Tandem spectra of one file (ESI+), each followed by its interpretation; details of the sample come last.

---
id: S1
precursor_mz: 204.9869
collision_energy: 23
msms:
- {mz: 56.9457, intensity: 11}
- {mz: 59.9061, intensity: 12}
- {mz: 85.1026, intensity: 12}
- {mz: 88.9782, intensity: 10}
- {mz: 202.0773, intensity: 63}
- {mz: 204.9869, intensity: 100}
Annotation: Reads as inorganic or metal-containing ion. A better scan would help confirm this. (p = 0.78) The spectrum may be mixed. Retention time: 23.2 min.

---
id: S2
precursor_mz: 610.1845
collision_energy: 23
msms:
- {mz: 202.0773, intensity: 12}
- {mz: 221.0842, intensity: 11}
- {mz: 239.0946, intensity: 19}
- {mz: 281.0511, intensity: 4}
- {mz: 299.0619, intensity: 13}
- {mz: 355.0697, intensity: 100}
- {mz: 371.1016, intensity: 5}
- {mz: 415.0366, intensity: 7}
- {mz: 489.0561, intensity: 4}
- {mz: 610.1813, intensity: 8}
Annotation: Reads as siloxane background ion. (p = 0.95). Retention time: 23.2 min.

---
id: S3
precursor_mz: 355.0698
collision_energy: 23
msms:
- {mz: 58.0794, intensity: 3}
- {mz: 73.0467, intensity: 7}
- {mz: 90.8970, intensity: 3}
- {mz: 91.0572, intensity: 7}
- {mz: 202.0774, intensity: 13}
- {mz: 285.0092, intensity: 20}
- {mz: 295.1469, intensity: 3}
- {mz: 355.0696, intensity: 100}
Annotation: Reads as siloxane background ion. (p = 0.95). Retention time: 23.2 min.

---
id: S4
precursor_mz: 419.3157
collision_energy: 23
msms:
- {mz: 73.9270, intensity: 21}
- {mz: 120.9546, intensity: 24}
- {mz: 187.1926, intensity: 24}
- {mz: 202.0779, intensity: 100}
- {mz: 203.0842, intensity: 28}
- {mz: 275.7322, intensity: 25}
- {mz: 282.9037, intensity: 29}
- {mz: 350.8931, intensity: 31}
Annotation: Ion formula probably C26H43O4+. Some main peaks are unassigned, so the spectrum may be mixed. The spectrum may be mixed. Retention time: 23.2 min.

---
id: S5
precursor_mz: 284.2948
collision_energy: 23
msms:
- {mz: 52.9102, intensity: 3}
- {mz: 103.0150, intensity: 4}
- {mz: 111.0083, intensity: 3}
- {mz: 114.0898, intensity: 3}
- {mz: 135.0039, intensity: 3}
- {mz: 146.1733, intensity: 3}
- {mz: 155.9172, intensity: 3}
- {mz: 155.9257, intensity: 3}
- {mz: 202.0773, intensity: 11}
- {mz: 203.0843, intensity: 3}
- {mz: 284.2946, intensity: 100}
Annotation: Ion formula probably C18H38NO+. Retention time: 23.3 min.

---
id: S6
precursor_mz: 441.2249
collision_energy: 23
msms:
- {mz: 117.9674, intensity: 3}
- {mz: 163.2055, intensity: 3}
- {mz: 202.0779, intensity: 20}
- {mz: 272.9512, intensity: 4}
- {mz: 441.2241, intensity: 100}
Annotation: Ion formula probably C24H34NaO6+. (p = 0.60). Retention time: 23.3 min.
Candidates for C24H34O6 [M+Na]+, with the chance of each: 0.34 COCC(Cc1ccc(OC)c(OC)c1)C(COC)Cc1ccc(OC)c(OC)c1 | 0.66 something else

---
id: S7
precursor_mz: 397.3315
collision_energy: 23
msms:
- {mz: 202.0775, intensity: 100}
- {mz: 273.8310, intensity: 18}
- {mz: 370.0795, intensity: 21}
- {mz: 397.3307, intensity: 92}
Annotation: Ion formula probably C24H45O4+. A better scan would help confirm this. Retention time: 23.3 min.

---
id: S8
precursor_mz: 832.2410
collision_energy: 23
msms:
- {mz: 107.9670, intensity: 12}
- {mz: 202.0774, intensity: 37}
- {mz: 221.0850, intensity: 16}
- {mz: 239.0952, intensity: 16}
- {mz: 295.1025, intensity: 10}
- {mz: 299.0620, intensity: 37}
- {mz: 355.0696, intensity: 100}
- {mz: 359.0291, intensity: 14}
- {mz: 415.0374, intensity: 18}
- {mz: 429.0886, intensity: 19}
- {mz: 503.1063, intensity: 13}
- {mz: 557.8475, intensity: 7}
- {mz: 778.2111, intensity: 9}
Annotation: Reads as siloxane background ion. (p = 0.95). Retention time: 23.3 min.

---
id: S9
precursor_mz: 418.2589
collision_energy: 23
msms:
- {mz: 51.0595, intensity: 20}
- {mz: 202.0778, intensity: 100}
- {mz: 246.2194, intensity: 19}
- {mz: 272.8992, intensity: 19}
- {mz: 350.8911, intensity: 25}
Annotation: Ion formula probably C24H36NO5+. (p = 0.60). Retention time: 23.3 min.

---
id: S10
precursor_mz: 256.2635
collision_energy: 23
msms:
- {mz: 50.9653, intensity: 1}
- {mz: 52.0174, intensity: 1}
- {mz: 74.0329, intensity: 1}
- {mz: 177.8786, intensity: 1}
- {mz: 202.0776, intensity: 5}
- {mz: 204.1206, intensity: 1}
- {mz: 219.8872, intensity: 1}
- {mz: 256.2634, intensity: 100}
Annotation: Ion formula probably C16H34NO+. A better scan would help confirm this. Retention time: 23.3 min.

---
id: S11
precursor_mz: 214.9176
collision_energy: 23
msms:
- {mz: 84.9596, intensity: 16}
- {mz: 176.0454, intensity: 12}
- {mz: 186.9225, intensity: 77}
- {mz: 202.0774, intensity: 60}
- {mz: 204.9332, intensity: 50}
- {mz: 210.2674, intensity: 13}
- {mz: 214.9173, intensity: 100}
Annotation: Ion formula probably C5HClNaO4S+. A better scan would help confirm this. Retention time: 23.3 min.

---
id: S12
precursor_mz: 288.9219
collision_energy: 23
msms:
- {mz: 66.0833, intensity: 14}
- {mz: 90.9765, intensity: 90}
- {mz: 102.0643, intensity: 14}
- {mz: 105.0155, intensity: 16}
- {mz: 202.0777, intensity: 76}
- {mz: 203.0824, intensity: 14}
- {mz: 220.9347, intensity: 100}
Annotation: Reads as inorganic or metal-containing ion. A better scan would help confirm this. (p = 0.78). Retention time: 23.3 min.

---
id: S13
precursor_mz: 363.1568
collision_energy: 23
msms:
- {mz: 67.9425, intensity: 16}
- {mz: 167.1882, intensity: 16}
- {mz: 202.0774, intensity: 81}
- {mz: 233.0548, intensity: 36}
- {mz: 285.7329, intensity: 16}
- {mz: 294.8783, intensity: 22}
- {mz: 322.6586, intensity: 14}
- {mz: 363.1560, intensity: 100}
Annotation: Ion formula probably C21H24NaO4+. Another ion of the same compound would help confirm this. Some main peaks are unassigned, so the spectrum may be mixed. The spectrum may be mixed. Retention time: 23.3 min.

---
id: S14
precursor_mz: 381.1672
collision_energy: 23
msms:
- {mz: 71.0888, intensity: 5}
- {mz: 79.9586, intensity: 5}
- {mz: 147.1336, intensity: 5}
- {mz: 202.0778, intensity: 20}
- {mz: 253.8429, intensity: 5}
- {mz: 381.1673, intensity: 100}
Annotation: Candidate ion formulas, none certain: C16H30O8P+, score 0.12. Retention time: 23.4 min.

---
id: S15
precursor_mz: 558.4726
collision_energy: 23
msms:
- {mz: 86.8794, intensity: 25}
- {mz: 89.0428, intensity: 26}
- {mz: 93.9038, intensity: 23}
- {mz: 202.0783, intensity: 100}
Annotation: Ion formula probably C32H64NO6+. Retention time: 23.4 min.

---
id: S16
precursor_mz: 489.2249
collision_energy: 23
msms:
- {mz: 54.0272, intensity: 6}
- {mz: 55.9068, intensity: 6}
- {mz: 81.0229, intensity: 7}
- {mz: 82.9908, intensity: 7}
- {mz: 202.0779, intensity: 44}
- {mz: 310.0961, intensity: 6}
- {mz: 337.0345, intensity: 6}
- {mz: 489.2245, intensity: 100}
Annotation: Candidate ion formulas, none certain: C23H38O9P+, score 0.18. Retention time: 23.4 min.

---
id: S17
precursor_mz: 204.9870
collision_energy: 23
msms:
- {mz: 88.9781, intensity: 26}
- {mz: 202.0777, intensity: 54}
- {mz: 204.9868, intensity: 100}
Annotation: Reads as inorganic or metal-containing ion. A better scan would help confirm this. (p = 0.78). Retention time: 23.4 min.

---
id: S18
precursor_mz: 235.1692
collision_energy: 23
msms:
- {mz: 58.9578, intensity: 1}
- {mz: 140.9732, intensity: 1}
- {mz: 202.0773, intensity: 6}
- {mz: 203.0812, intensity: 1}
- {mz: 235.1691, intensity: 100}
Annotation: Ion formula probably C15H23O2+. Retention time: 23.4 min.

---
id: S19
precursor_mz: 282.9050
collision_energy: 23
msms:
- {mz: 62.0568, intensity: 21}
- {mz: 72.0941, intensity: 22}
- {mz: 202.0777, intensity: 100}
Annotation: Reads as inorganic or metal-containing ion. A better scan would help confirm this. (p = 0.78). Retention time: 23.4 min.

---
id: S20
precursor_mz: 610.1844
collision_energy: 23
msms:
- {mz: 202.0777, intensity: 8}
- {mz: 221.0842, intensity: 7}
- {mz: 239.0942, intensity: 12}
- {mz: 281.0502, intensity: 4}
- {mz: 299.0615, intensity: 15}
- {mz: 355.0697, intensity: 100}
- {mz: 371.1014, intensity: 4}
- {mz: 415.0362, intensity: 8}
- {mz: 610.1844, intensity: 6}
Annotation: Reads as siloxane background ion. (p = 0.95). Retention time: 23.4 min.

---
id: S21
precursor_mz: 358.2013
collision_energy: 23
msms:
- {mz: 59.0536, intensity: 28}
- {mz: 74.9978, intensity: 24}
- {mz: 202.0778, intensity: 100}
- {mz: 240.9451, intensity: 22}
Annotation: Ion formula probably C21H28NO4+. A better scan would help confirm this. Some main peaks are unassigned, so the spectrum may be mixed. Retention time: 23.4 min.

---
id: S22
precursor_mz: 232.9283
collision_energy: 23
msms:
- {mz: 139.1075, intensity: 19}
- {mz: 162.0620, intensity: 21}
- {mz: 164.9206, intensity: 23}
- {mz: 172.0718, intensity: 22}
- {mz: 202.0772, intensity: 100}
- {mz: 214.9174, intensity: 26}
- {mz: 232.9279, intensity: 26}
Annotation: Reads as inorganic or metal-containing ion. A better scan would help confirm this. (p = 0.78). Retention time: 23.4 min.

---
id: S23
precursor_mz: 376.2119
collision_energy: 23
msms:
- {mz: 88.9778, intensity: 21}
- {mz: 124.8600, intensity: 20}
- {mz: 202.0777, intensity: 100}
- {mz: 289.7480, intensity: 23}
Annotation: Ion formula probably C21H30NO5+. (p = 0.62). Retention time: 23.4 min.

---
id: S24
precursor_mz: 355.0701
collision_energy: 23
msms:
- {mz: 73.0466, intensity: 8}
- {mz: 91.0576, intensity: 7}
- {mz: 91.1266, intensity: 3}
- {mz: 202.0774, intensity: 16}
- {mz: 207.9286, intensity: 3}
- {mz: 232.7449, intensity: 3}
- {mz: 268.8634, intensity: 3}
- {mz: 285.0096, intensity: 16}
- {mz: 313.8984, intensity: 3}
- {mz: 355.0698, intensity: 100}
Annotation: Reads as siloxane background ion. (p = 0.95). Retention time: 23.4 min.

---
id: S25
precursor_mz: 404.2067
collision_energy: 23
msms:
- {mz: 202.0775, intensity: 100}
- {mz: 203.0852, intensity: 20, label: "C16H11+"}
- {mz: 235.2202, intensity: 23}
- {mz: 370.1729, intensity: 21}
Annotation: Ion formula probably C22H30NO6+. (p = 0.62). Retention time: 23.4 min.

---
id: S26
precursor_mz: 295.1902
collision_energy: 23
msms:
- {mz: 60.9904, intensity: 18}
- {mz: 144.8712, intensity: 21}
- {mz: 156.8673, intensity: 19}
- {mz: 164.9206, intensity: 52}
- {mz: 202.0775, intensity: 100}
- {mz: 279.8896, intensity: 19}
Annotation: Ion formula probably C17H27O4+. Another ion of the same compound would help confirm this. Some main peaks are unassigned, so the spectrum may be mixed. The spectrum may be mixed. Retention time: 23.4 min.

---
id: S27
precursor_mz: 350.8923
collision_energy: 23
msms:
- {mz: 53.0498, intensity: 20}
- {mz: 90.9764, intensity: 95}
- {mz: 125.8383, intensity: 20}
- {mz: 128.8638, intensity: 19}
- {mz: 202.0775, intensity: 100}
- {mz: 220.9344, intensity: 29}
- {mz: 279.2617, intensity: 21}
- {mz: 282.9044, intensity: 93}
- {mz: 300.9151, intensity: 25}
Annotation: Reads as inorganic or metal-containing ion. (p = 0.80). Retention time: 23.4 min.

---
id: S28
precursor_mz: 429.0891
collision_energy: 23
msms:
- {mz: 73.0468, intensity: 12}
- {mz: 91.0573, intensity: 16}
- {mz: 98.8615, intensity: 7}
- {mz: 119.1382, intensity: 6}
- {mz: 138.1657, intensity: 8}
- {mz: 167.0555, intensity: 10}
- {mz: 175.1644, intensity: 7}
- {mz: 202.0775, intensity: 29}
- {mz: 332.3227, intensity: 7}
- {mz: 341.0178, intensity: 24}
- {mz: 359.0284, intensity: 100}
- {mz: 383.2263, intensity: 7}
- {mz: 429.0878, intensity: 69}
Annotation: Reads as siloxane background ion. (p = 0.95). Retention time: 23.4 min.

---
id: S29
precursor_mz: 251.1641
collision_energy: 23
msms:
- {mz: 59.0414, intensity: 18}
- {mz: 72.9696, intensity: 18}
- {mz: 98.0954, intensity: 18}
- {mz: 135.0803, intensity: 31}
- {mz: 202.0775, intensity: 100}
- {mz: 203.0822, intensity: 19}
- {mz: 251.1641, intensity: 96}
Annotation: Ion formula probably C15H23O3+. Retention time: 23.5 min.

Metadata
Organism or sample type: Homo sapiens
Acquired on: Thermo Orbitrap Exploris 240
Strain: HFF-hTERT fibroblasts
Treatment: HCMV infection (TB40/E-GFP)
Time: 24 hours post infection
Material: cultured fibroblast cells
Sample: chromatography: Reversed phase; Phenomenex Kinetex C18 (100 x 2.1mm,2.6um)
Title: Measuring PC synthesis via Land Cycle in HCMV infected fibroblasts using labeled LPC(17:0).
Accession: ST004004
